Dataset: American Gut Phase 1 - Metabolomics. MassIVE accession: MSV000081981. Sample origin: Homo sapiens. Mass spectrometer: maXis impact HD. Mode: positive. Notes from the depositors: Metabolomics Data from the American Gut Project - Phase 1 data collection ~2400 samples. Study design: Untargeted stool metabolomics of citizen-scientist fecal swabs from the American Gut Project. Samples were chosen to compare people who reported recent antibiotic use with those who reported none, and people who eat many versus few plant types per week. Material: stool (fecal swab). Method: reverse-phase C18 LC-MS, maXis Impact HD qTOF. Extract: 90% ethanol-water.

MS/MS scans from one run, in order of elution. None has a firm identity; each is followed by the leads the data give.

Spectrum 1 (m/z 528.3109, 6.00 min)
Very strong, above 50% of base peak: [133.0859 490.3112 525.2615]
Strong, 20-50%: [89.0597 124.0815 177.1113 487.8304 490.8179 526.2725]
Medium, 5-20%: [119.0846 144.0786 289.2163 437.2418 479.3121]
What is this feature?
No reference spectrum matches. No formula scored well. Small ions: 119.0846 C9H11+, 89.0597 C4H9O2+. Possible markers: 89.0597 (polyethylene glycol unit).

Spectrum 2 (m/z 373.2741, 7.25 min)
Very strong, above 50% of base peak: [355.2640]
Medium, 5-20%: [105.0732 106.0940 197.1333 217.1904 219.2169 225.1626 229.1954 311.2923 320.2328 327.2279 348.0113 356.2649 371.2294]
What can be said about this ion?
C24H37O3+; most likely C24H36O3 as [M+H]+. No structure assigned. Class: Steroids and steroid derivatives.
Candidates for C24H40O5 [M+H-2H2O]+, with the chance of each: 0.13 cholic acid, CC(CCC(=O)O)C1CCC2C3C(O)CC4CC(O)CCC4(C)C3CC(O)C12C | 0.87 not listed
Peak formulas, by exact mass: 197.1333 C15H17+ | 225.1626 C17H21+ | 229.1954 C17H25+ | 355.2640 C24H35O2+

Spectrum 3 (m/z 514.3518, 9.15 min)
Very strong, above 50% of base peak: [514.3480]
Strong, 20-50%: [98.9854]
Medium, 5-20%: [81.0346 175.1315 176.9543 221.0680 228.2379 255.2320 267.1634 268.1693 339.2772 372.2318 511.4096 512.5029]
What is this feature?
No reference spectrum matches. No formula scored well.

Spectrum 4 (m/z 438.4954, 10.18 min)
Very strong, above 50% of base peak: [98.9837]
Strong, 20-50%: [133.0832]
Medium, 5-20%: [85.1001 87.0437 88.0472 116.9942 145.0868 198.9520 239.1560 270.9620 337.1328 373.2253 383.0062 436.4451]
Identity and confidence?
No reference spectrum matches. No formula scored well. Small ions: 87.0437 C4H7O2+, 85.1001 C6H13+.

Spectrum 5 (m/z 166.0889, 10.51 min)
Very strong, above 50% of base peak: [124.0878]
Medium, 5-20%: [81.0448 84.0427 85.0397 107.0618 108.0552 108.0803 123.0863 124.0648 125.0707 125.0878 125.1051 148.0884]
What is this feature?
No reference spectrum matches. No formula scored well.
